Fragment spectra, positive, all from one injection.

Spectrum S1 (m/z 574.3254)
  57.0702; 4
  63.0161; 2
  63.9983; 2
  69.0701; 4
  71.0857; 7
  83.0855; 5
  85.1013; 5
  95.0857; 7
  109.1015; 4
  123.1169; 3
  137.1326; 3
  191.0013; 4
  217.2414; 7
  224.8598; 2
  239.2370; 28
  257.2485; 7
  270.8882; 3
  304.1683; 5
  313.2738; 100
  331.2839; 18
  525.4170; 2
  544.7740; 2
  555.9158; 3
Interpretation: Tentatively the lipid SQMG 16:0 (C25H48O11S, [M+NH4]+). Confidence 0.57. RT = 1292 s.
Fragment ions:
- m/z 331.2839 C19H39O4+
- m/z 313.2738 C19H37O3+
- m/z 257.2485 C16H33O2+
- m/z 239.2370 C16H31O+
- m/z 109.1015 C8H13+
- m/z 95.0857 C7H11+
- m/z 85.1013 C6H13+
- m/z 83.0855 C6H11+
- m/z 71.0857 C5H11+
- m/z 69.0701 C5H9+

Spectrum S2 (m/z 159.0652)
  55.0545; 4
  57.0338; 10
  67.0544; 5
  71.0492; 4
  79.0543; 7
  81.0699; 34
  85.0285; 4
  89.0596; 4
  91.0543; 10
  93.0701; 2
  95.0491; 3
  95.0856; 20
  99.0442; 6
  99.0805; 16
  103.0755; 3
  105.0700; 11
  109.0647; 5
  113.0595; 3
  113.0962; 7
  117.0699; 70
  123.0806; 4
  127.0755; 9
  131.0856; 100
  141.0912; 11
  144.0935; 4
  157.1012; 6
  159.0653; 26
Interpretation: Ion C7H11O4+, likely [M+H]+ of C7H10O4; structure open. RT = 1300 s

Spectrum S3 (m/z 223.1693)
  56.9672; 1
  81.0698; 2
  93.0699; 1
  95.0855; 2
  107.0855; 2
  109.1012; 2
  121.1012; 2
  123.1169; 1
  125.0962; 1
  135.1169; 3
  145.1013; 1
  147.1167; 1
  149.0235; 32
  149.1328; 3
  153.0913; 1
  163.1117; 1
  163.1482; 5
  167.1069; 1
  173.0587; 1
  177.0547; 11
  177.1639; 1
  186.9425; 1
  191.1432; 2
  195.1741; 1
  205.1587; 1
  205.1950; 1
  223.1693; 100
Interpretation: The ion is C14H23O2+. RT = 1305 s

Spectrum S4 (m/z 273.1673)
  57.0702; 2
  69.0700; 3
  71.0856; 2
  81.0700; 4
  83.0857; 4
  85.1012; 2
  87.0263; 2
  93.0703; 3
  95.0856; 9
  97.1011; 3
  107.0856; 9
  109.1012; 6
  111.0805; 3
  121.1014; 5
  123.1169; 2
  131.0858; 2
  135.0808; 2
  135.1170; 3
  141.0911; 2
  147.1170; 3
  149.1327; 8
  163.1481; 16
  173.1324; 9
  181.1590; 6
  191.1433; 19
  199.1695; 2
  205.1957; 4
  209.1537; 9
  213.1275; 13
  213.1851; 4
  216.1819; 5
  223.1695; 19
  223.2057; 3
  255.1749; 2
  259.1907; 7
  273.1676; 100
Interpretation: By mass alone: 173.1324 C13H17+, 163.1481 C12H19+, 149.1327 C11H17+, 147.1170 C11H15+, 135.1170 C10H15+, 131.0858 C10H11+, 123.1169 C9H15+, 121.1014 C9H13+, 109.1012 C8H13+, 107.0856 C8H11+, 97.1011 C7H13+, 95.0856 C7H11+, 93.0703 C7H9+, 85.1012 C6H13+, 83.0857 C6H11+, 81.0700 C6H9+, 71.0856 C5H11+, 69.0700 C5H9+, 57.0702 C4H9+. RT = 1332 s

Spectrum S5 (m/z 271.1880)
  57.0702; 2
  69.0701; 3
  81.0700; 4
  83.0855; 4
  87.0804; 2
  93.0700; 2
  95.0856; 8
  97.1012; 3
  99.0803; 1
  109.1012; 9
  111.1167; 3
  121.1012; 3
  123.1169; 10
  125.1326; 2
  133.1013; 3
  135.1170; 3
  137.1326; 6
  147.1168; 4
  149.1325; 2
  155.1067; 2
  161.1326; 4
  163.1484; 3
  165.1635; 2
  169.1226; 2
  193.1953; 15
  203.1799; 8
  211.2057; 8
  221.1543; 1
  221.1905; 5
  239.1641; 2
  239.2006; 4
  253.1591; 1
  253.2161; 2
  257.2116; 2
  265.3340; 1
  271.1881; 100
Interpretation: By mass alone: 87.0804 C5H11O+, 69.0701 C5H9+, 57.0702 C4H9+. RT = 1333 s

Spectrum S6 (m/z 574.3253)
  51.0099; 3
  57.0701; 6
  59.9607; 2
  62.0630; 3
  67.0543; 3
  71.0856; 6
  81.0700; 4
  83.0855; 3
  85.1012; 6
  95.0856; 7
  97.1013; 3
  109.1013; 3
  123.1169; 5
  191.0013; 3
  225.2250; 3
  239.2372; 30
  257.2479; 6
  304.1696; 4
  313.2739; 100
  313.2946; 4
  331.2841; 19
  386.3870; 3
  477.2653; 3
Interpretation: Tentatively the lipid SQMG 16:0 (C25H48O11S, [M+NH4]+). Confidence 0.58. RT = 1334 s.
Fragment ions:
- m/z 331.2841 C19H39O4+
- m/z 313.2739 C19H37O3+
- m/z 257.2479 C16H33O2+
- m/z 239.2372 C16H31O+
- m/z 123.1169 C9H15+
- m/z 95.0856 C7H11+
- m/z 85.1012 C6H13+
- m/z 71.0856 C5H11+
- m/z 57.0701 C4H9+

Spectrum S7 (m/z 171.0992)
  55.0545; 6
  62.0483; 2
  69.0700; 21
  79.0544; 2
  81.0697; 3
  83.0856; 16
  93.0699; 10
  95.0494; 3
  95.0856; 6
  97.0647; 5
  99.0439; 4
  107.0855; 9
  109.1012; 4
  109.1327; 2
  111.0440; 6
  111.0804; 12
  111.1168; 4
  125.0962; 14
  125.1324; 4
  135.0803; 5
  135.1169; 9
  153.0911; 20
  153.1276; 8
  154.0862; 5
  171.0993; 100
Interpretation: By mass alone: 111.0440 C6H7O2+, 99.0439 C5H7O2+, 97.0647 C6H9O+, 95.0494 C6H7O+. RT = 1373 s

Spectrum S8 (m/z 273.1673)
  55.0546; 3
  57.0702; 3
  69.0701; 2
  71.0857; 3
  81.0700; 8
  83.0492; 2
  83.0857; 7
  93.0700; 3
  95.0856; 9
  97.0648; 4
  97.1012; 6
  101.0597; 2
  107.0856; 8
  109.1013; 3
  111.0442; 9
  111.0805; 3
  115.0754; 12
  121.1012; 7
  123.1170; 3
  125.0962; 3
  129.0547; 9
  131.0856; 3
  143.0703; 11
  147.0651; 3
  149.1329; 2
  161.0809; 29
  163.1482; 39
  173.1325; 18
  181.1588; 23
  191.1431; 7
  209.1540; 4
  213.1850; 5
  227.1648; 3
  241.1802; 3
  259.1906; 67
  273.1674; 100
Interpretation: By mass alone: 173.1325 C13H17+, 163.1482 C12H19+, 121.1012 C9H13+, 107.0856 C8H11+, 97.1012 C7H13+, 95.0856 C7H11+, 83.0857 C6H11+, 81.0700 C6H9+. RT = 1374 s

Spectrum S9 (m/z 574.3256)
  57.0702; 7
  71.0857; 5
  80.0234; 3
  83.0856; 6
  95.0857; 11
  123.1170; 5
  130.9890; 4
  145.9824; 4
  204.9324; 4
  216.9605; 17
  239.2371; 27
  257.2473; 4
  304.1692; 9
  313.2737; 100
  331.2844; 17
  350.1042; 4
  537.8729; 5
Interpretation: Tentatively the lipid SQMG 16:0 (C25H48O11S, [M+NH4]+). Confidence 0.56. RT = 1376 s.
Fragment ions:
- m/z 331.2844 C19H39O4+
- m/z 313.2737 C19H37O3+
- m/z 304.1692 C21H22NO+
- m/z 257.2473 C16H33O2+
- m/z 239.2371 C16H31O+
- m/z 123.1170 C9H15+
- m/z 95.0857 C7H11+
- m/z 83.0856 C6H11+
- m/z 71.0857 C5H11+
- m/z 57.0702 C4H9+

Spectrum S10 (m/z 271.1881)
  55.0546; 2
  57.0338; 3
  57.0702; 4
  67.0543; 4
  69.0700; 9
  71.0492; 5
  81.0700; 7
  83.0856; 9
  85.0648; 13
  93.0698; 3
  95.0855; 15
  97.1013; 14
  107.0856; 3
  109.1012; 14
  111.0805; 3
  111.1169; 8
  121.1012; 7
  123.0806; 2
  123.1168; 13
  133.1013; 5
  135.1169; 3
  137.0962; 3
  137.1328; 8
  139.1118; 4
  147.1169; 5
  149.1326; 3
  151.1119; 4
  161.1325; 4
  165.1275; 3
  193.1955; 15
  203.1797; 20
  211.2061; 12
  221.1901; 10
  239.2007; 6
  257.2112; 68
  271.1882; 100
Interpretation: By mass alone: 71.0492 C4H7O+, 69.0700 C5H9+, 67.0543 C5H7+, 57.0702 C4H9+. RT = 1378 s

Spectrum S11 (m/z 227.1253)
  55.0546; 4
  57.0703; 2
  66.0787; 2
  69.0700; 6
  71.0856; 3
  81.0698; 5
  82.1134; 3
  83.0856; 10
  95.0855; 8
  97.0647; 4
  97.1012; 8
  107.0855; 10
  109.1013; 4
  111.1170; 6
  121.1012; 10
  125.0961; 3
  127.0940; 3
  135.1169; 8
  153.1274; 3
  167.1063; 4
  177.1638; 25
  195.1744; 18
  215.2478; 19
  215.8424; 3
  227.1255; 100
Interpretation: Ion C10H20NaO4+, likely [M+Na]+ of C10H20O4; structure open. Confidence 0.85. RT = 1381 s.
Fragment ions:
- m/z 227.1255 C10H20NaO4+ precursor
- m/z 167.1063 C10H15O2+ loss of H5NaO2
- m/z 153.1274 C10H17O+ loss of H3NaO3
- m/z 135.1169 C10H15+ loss of H5NaO4
- m/z 125.0961 C8H13O+
- m/z 121.1012 C9H13+
- m/z 111.1170 C8H15+
- m/z 109.1013 C8H13+
- m/z 107.0855 C8H11+
- m/z 97.1012 C7H13+
- m/z 97.0647 C6H9O+
- m/z 95.0855 C7H11+
- m/z 83.0856 C6H11+
- m/z 81.0698 C6H9+
- m/z 71.0856 C5H11+
- m/z 69.0700 C5H9+
- m/z 57.0703 C4H9+
- m/z 55.0546 C4H7+

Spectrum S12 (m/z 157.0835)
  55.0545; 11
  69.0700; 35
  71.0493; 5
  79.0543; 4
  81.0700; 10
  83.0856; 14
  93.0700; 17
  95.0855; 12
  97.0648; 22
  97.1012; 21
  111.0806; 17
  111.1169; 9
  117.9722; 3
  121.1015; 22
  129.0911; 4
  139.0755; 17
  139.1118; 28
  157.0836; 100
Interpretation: Ion C6H14NaO3+, likely [M+Na]+ of C6H14O3; structure open. RT = 1382 s

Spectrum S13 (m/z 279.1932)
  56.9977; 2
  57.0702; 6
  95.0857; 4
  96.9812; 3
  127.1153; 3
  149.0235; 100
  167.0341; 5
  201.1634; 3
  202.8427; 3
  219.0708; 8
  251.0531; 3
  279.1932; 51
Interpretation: The ion is C15H28NaO3+. Another ion of the same compound would help confirm this. RT = 1391 s

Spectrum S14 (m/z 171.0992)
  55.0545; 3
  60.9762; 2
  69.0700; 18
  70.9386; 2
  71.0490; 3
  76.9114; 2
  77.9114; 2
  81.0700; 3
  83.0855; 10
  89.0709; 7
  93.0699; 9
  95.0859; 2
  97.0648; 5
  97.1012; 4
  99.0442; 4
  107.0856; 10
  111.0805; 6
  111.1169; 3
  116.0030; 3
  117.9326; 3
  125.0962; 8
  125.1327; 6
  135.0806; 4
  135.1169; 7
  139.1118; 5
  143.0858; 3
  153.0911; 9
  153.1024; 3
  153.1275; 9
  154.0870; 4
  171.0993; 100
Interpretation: By mass alone: 99.0442 C5H7O2+, 97.0648 C6H9O+. RT = 1394 s

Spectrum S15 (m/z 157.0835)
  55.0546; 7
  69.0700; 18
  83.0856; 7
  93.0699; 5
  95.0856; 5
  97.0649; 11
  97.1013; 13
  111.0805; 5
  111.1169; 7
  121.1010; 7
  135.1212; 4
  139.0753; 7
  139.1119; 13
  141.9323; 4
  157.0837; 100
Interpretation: Ion C6H14NaO3+, likely [M+Na]+ of C6H14O3; structure open. RT = 1426 s

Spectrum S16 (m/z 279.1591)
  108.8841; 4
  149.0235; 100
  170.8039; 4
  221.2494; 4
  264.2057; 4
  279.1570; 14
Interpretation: Ion C16H23O4+, likely [M+H]+ of C16H22O4; structure open. Likely class: Benzene and substituted derivatives. Confidence 0.87. RT = 1429 s.
Fragment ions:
- m/z 279.1570 C16H23O4+ precursor
- m/z 149.0235 C8H5O3+
Structure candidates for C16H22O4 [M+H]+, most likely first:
- Dibutyl phthalate, CCCCOC(=O)c1ccccc1C(=O)OCCCC: 26%
- Octyl hydrogen phthalate, CCCCCCCCOC(=O)c1ccccc1C(=O)O: 6%
- Diisobutyl phthalate, CC(C)COC(=O)c1ccccc1C(=O)OCC(C)C: 5%
- not listed: 63%

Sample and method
Listed for the study as a whole: Synechococcus, environmental samples
MS platform: Q Exactive HF
Preparation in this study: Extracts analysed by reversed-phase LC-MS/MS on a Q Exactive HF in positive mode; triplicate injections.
Study design: Interlaboratory comparison of LC-MS/MS analysis of marine dissolved organic matter (DOM) and an algae extract. Samples include an algae extract, a marine DOM sample, and mixtures of the two at different ratios, with QC mix and water blanks.
This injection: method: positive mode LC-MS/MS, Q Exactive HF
Dataset: DOM Interlab-LCMS 2021 - Lab24
Accession: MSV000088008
